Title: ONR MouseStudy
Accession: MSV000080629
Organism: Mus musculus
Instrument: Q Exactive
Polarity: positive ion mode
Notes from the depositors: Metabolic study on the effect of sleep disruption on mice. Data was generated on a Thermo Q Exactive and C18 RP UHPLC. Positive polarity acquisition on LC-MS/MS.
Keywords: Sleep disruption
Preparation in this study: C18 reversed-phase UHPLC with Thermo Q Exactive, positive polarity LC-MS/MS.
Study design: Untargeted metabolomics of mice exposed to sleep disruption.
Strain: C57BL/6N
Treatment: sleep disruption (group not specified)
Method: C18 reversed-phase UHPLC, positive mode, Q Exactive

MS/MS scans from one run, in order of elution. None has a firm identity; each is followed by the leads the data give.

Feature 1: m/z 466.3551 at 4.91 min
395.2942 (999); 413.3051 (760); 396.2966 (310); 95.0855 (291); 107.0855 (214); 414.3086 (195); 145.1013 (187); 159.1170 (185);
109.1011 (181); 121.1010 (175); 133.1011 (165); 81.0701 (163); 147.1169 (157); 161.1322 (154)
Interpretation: Ion formula probably C27H48NO5+. This scan alone may not settle the call.
Peak assignments: 413.3051 C27H41O3+; 395.2942 C27H39O2+; 161.1322 C12H17+; 159.1170 C12H15+; 147.1169 C11H15+; 145.1013 C11H13+; 109.1011 C8H13+; 107.0855 C8H11+; 95.0855 C7H11+; 81.0701 C6H9+

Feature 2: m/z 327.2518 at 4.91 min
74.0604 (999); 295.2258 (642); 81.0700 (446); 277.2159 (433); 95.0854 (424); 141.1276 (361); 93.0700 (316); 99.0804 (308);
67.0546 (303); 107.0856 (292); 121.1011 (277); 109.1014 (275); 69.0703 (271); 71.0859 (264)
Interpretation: Ion C19H35O4+, likely [M+H]+ of C19H34O4; structure open. Likely class: Fatty Acyls.
Chance of each structure for C19H34O4 [M+H]+: CCCCCC(=O)CCCC(=O)CCCCCCCC(=O)OC (in silico) 0.12; other 0.88
Peak assignments: 295.2258 C18H31O3+; 277.2159 C18H29O2+; 141.1276 C9H17O+; 109.1014 C8H13+; 107.0856 C8H11+; 99.0804 C6H11O+; 95.0854 C7H11+; 93.0700 C7H9+; 81.0700 C6H9+; 71.0859 C5H11+; 69.0703 C5H9+; 67.0546 C5H7+

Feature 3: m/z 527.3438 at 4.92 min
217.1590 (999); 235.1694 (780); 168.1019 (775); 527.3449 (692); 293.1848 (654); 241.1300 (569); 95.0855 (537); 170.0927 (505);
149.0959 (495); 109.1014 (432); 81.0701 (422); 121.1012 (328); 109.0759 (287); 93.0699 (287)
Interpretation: By mass alone: 109.1014 C8H13+, 109.0759 C6H9N2+, 95.0855 C7H11+, 93.0699 C7H9+, 81.0701 C6H9+.

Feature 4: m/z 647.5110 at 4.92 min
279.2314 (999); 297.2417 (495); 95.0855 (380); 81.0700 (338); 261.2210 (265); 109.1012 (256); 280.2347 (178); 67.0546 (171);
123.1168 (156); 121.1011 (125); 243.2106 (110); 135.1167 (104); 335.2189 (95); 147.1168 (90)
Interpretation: Ion formula probably C36H71O9+. This ion alone may not settle the call.
Peak assignments: 297.2417 C18H33O3+; 279.2314 C18H31O2+; 261.2210 C18H29O+; 243.2106 C18H27+; 147.1168 C11H15+; 135.1167 C10H15+; 123.1168 C9H15+; 109.1012 C8H13+; 95.0855 C7H11+; 81.0700 C6H9+; 67.0546 C5H7+

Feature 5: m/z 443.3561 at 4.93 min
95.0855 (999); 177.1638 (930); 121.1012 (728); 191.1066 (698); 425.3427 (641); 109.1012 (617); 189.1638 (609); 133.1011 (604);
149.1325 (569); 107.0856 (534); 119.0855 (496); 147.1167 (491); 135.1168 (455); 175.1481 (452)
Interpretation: Ranked ion formulas (unconfirmed): C26H51O3S+, score 0.29. By mass alone: 149.1325 C11H17+, 147.1167 C11H15+, 135.1168 C10H15+, 119.0855 C9H11+, 109.1012 C8H13+, 107.0856 C8H11+, 95.0855 C7H11+.

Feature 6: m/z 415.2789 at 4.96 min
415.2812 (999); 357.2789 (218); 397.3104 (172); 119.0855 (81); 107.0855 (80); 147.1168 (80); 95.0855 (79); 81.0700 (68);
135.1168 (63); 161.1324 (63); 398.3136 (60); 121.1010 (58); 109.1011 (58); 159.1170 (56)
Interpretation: Likely Deoxycholic acid, CC(CCC(=O)O)C1CCC2C3CCC4CC(O)CCC4(C)C3CC(O)C12C or a close isomer (C24H40O4, [M+Na]+).
Chance of each structure for C24H40O4 [M+Na]+: Deoxycholic acid, CC(CCC(=O)O)C1CCC2C3CCC4CC(O)CCC4(C)C3CC(O)C12C 0.11; 1beta,3alpha-Dihydroxy-5beta-cholan-24-oic Acid, CC(CCC(=O)O)C1CCC2C3CCC4CC(O)CC(O)C4(C)C3CCC12C 0.10; CC(CCC(=O)O)C1CCC2C3CCC4CC(O)CCC4(C)C3C(O)CC12C 0.09; COC(=O)CC(C)C1CCC2C3C(O)CC4CC(O)CCC4(C)C3CCC12C 0.06; CC(CCC(=O)O)C1CCC2C3C(CCC12C)C1(C)CCCCC1CC3(O)O 0.06; other 0.58
Peak assignments: 415.2812 C24H40NaO4+ (precursor); 161.1324 C12H17+; 159.1170 C12H15+; 147.1168 C11H15+; 135.1168 C10H15+; 119.0855 C9H11+; 109.1011 C8H13+; 107.0855 C8H11+; 95.0855 C7H11+; 81.0700 C6H9+

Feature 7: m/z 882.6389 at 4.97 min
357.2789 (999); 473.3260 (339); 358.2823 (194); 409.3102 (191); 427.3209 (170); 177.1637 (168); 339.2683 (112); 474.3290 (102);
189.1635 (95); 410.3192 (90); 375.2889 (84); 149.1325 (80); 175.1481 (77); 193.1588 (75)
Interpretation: Ion formula probably C53H88NO9+.
Peak assignments: 473.3260 C29H45O5+; 427.3209 C28H43O3+; 409.3102 C28H41O2+; 375.2889 C24H39O3+; 357.2789 C24H37O2+; 339.2683 C24H35O+; 193.1588 C13H21O+; 189.1635 C14H21+; 177.1637 C13H21+; 175.1481 C13H19+; 149.1325 C11H17+

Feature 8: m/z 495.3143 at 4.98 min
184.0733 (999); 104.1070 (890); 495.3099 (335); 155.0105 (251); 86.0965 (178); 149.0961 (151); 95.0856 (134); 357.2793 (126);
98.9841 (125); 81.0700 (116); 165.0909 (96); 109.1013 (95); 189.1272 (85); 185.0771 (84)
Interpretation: By mass alone: 109.1013 C8H13+, 104.1070 C5H14NO+, 95.0856 C7H11+, 86.0965 C5H12N+, 81.0700 C6H9+. Possible markers: 104.1070 (choline).

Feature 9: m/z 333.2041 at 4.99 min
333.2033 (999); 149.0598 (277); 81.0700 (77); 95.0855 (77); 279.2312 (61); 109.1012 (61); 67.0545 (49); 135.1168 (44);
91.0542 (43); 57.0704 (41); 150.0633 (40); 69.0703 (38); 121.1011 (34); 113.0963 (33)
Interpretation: Ion formula probably C18H30NaO4+.
Peak assignments: 333.2033 C18H30NaO4+ (precursor); 149.0598 C9H9O2+; 135.1168 C10H15+; 113.0963 C7H13O+; 109.1012 C8H13+; 95.0855 C7H11+; 91.0542 C7H7+; 81.0700 C6H9+; 69.0703 C5H9+; 67.0545 C5H7+; 57.0704 C4H9+

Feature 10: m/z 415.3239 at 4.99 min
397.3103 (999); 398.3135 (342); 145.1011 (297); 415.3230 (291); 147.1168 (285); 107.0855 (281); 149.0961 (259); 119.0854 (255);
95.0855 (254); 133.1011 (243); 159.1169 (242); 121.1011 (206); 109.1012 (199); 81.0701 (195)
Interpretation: Likely trihydroxycholestanoic acid, CC(CCCC(C)C1CCC2C3C(O)CC4CC(O)CCC4(C)C3CC(O)C12C)C(=O)O or a close isomer (C27H46O5, [M+H-2H2O]+). Likely class: Steroids and steroid derivatives.
Chance of each structure for C27H46O5 [M+H-2H2O]+: trihydroxycholestanoic acid, CC(CCCC(C)C1CCC2C3C(O)CC4CC(O)CCC4(C)C3CC(O)C12C)C(=O)O 0.20; CC(CCCC(C)C1CC(O)C2C3C(O)CC4CC(O)CCC4(C)C3CCC12C)C(=O)O 0.06; CCC1C(O)C2C(CC(O)C3(C)C(C(C)CC(C)C(=O)O)CCC23)C2(C)CCC(O)CC12 0.04; other 0.70
Peak assignments: 415.3230 C27H43O3+ (precursor); 397.3103 C27H41O2+; 159.1169 C12H15+; 149.0961 C10H13O+; 147.1168 C11H15+; 145.1011 C11H13+; 119.0854 C9H11+; 109.1012 C8H13+; 107.0855 C8H11+; 95.0855 C7H11+; 81.0701 C6H9+

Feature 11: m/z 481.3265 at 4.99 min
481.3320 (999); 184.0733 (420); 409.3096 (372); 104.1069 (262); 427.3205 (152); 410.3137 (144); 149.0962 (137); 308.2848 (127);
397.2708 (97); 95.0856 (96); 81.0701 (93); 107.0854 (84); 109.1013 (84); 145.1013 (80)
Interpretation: By mass alone: 145.1013 C11H13+, 109.1013 C8H13+, 107.0854 C8H11+, 104.1069 C5H14NO+, 95.0856 C7H11+, 81.0701 C6H9+. Possible markers: 104.1069 (choline).

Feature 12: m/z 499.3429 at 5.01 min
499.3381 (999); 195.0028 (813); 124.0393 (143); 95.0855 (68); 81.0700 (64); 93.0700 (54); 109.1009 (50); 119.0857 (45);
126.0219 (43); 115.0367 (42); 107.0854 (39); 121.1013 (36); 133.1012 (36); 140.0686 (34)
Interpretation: By mass alone: 119.0857 C9H11+, 109.1009 C8H13+, 95.0855 C7H11+, 93.0700 C7H9+, 81.0700 C6H9+.

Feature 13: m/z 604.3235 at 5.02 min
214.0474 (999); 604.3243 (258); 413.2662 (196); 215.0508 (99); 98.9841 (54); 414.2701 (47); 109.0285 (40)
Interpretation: Ion C34H47NNaO7+, likely [M+Na]+ of C34H47NO7; structure open. This scan alone may not settle the call.
Chance of each structure for C34H47NO7 [M+Na]+: CC(CCC(=O)O)C1CCC2C3C(O)CC4CC(OC(=O)CC5C(=O)Nc6ccccc65)CCC4(C)C3CC(O)C12C (in silico) 0.14; other 0.86
Peak assignments: 604.3243 C34H47NNaO7+ (precursor); 214.0474 C10H9NNaO3+; 109.0285 C6H5O2+

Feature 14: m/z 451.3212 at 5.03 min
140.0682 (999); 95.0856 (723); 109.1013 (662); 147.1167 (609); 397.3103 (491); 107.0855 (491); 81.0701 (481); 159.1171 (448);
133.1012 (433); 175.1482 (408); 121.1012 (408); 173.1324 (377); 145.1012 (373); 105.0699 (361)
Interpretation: Ion formula C30H43O3+; adduct and structure open.
Peak assignments: 397.3103 C27H41O2+; 175.1482 C13H19+; 173.1324 C13H17+; 159.1171 C12H15+; 147.1167 C11H15+; 145.1012 C11H13+; 109.1013 C8H13+; 107.0855 C8H11+; 105.0699 C8H9+; 95.0856 C7H11+; 81.0701 C6H9+

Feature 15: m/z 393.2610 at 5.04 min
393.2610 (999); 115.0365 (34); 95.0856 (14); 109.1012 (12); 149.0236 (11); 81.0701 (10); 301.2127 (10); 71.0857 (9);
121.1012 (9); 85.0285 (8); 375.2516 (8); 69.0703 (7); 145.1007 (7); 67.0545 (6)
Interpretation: Ion C21H38NaO5+, likely [M+Na]+ of C21H38O5; structure open.
Peak assignments: 393.2610 C21H38NaO5+ (precursor); 375.2516 C21H36NaO4+; 301.2127 C18H30NaO2+; 145.1007 C11H13+; 115.0365 C3H8NaO3+; 109.1012 C8H13+; 95.0856 C7H11+; 85.0285 C4H5O2+; 81.0701 C6H9+; 71.0857 C5H11+; 69.0703 C5H9+; 67.0545 C5H7+

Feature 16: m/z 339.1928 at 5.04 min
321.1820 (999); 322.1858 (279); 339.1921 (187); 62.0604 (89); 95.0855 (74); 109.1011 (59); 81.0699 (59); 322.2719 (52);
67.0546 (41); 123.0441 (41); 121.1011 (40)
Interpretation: [M+Na]+ of C20H28O3; best candidate, uncertain: CC(C)(O)c1ccc2c(c1)CCC1C(C)(C(=O)O)CCCC21C.
Chance of each structure for C20H28O3 [M+Na]+: CC(C)(O)c1ccc2c(c1)CCC1C(C)(C(=O)O)CCCC21C 0.51; CC(C)c1ccc2c(c1)C(O)CC1C(C)(C(=O)O)CCCC21C 0.10; CC(C)c1ccc2c(c1)CCC1C(C)(C(=O)O)CC(O)CC21C 0.03; other 0.36
Peak assignments: 339.1921 C20H28NaO3+ (precursor); 321.1820 C20H26NaO2+; 123.0441 C7H7O2+; 109.1011 C8H13+; 95.0855 C7H11+; 81.0699 C6H9+; 67.0546 C5H7+

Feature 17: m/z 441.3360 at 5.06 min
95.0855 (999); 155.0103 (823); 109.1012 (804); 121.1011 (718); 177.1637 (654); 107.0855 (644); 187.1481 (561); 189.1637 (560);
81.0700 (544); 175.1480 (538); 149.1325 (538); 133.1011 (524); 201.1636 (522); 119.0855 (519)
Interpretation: Ion formula C29H45O3+; adduct and structure open. This scan alone may not settle the call.
Chance of each structure for C29H44O3 [M+H]+: Akebonic Acid, C=C1CCC2(C(=O)O)CCC3(C)C(=CCC4C5(C)CCC(O)C(C)(C)C5CCC43C)C2C1 0.11; other 0.89
Peak assignments: 201.1636 C15H21+; 189.1637 C14H21+; 187.1481 C14H19+; 177.1637 C13H21+; 175.1480 C13H19+; 149.1325 C11H17+; 119.0855 C9H11+; 109.1012 C8H13+; 107.0855 C8H11+; 95.0855 C7H11+; 81.0700 C6H9+

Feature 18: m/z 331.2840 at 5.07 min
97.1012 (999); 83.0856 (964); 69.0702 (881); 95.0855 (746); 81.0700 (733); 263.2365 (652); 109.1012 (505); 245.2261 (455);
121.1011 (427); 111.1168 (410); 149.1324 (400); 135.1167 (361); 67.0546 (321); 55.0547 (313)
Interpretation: Tentatively methyl 10,18-dihydroxyoctadecanoate, COC(=O)CCCCCCCCC(O)CCCCCCCCO or a related isomer (C19H38O4, [M+H]+). Likely class: Fatty Acyls.
Chance of each structure for C19H38O4 [M+H]+: methyl 9,18-dihydroxyoctadecanoate, COC(=O)CCCCCCCC(O)CCCCCCCCCO 0.18; methyl 10,18-dihydroxyoctadecanoate, COC(=O)CCCCCCCCC(O)CCCCCCCCO 0.16; methyl 9,10-dihydroxyoctadecanoate, CCCCCCCCC(O)C(O)CCCCCCCC(=O)OC 0.04; other 0.62
Peak assignments: 263.2365 C18H31O+; 245.2261 C18H29+; 149.1324 C11H17+; 135.1167 C10H15+; 111.1168 C8H15+; 109.1012 C8H13+; 97.1012 C7H13+; 95.0855 C7H11+; 83.0856 C6H11+; 81.0700 C6H9+; 69.0702 C5H9+; 67.0546 C5H7+; 55.0547 C4H7+

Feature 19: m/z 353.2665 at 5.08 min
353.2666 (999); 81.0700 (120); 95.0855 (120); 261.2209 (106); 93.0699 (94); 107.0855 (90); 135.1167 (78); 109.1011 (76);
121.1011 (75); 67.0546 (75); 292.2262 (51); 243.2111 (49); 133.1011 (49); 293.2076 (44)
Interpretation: Ion C21H37O4+, likely [M+H]+ of C21H36O4; structure open. This scan alone may not settle the call.
Peak assignments: 353.2666 C21H37O4+ (precursor); 261.2209 C18H29O+; 243.2111 C18H27+; 135.1167 C10H15+; 109.1011 C8H13+; 107.0855 C8H11+; 95.0855 C7H11+; 93.0699 C7H9+; 81.0700 C6H9+; 67.0546 C5H7+

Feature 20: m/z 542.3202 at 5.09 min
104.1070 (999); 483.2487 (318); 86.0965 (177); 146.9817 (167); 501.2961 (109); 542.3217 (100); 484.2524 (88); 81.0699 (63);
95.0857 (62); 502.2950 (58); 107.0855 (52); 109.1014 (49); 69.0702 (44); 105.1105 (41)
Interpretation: Ion C26H50NNaO7P+, likely [M+Na]+ of C26H50NO7P; structure open. Likely class: Glycerophospholipids.
Peak assignments: 542.3217 C26H50NNaO7P+ (precursor); 483.2487 C23H41NaO7P+; 146.9817 C2H5NaO4P+; 109.1014 C8H13+; 107.0855 C8H11+; 104.1070 C5H14NO+; 95.0857 C7H11+; 86.0965 C5H12N+; 81.0699 C6H9+; 69.0702 C5H9+

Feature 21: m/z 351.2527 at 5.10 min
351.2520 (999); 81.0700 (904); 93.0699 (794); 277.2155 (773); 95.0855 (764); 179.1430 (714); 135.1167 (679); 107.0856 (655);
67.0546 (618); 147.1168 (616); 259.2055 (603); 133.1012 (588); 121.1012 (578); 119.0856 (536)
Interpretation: Ion C21H35O4+, likely [M+H]+ of C21H34O4; structure open.
Peak assignments: 351.2520 C21H35O4+ (precursor); 277.2155 C18H29O2+; 259.2055 C18H27O+; 179.1430 C12H19O+; 147.1168 C11H15+; 135.1167 C10H15+; 119.0856 C9H11+; 107.0856 C8H11+; 95.0855 C7H11+; 93.0699 C7H9+; 81.0700 C6H9+; 67.0546 C5H7+

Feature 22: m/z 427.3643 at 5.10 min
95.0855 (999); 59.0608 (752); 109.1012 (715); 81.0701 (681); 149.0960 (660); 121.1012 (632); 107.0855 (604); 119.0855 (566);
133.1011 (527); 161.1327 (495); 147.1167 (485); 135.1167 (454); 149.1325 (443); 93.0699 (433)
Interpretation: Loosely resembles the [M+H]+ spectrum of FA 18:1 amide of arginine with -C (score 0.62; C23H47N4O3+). By mass alone: 161.1327 C12H17+, 149.1325 C11H17+, 147.1167 C11H15+, 135.1167 C10H15+, 119.0855 C9H11+, 109.1012 C8H13+, 107.0855 C8H11+, 95.0855 C7H11+, 93.0699 C7H9+, 81.0701 C6H9+, 59.0608 C2H7N2+.

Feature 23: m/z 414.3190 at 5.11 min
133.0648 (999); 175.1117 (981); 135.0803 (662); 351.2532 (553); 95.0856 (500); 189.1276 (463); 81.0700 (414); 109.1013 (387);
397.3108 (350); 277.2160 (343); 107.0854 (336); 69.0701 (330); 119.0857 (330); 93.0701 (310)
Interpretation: Ion formula probably C23H44NO5+. This scan alone may not settle the call.
Peak assignments: 351.2532 C21H35O4+; 189.1276 C13H17O+; 175.1117 C12H15O+; 135.0803 C9H11O+; 133.0648 C9H9O+; 119.0857 C9H11+; 109.1013 C8H13+; 107.0854 C8H11+; 95.0856 C7H11+; 93.0701 C7H9+; 81.0700 C6H9+; 69.0701 C5H9+

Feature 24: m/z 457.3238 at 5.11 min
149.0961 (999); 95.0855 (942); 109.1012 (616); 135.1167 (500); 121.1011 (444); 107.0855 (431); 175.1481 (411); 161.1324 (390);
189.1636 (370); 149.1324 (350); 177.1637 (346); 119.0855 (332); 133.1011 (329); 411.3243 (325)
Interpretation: Ranked ion formulas (unconfirmed): C24H45N2O6+, score 0.26. By mass alone: 161.1324 C12H17+, 149.1324 C11H17+, 135.1167 C10H15+, 119.0855 C9H11+, 109.1012 C8H13+, 107.0855 C8H11+, 95.0855 C7H11+.

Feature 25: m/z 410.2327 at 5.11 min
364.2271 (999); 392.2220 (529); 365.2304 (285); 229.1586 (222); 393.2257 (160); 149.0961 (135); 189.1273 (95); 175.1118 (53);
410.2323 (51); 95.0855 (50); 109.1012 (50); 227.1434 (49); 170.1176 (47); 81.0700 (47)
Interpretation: Ion formula probably C25H32NO4+.
Peak assignments: 410.2323 C25H32NO4+ (precursor); 392.2220 C25H30NO3+; 364.2271 C24H30NO2+; 229.1586 C16H21O+; 227.1434 C16H19O+; 189.1273 C13H17O+; 175.1118 C12H15O+; 170.1176 C9H16NO2+; 149.0961 C10H13O+; 109.1012 C8H13+; 95.0855 C7H11+; 81.0700 C6H9+

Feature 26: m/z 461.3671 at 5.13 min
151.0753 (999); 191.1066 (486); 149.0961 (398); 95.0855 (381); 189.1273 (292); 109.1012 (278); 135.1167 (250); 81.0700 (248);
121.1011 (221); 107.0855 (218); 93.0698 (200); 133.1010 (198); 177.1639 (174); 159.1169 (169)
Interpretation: Ranked ion formulas (unconfirmed): C26H53O4S+, score 0.18. By mass alone: 159.1169 C12H15+, 135.1167 C10H15+, 109.1012 C8H13+, 107.0855 C8H11+, 95.0855 C7H11+, 93.0698 C7H9+, 81.0700 C6H9+.

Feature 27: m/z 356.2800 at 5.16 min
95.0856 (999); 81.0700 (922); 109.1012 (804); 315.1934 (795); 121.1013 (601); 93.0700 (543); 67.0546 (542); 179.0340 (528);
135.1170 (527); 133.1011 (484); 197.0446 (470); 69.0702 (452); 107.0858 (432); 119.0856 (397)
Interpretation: Ion C20H38NO4+, likely [M+NH4]+ of C20H34O4; structure open. Likely class: Prenol lipids.
Peak assignments: 135.1170 C10H15+; 119.0856 C9H11+; 109.1012 C8H13+; 107.0858 C8H11+; 95.0856 C7H11+; 93.0700 C7H9+; 81.0700 C6H9+; 69.0702 C5H9+; 67.0546 C5H7+

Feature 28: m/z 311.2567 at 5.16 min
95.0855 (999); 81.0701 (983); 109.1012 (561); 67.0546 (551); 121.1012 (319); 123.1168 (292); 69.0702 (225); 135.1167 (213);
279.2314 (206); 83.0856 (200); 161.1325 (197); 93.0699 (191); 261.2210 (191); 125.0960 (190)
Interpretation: Ion formula C19H35O3+; adduct and structure open. This scan alone may not settle the call.
Peak assignments: 279.2314 C18H31O2+; 261.2210 C18H29O+; 161.1325 C12H17+; 135.1167 C10H15+; 125.0960 C8H13O+; 123.1168 C9H15+; 109.1012 C8H13+; 95.0855 C7H11+; 93.0699 C7H9+; 83.0856 C6H11+; 81.0701 C6H9+; 69.0702 C5H9+; 67.0546 C5H7+
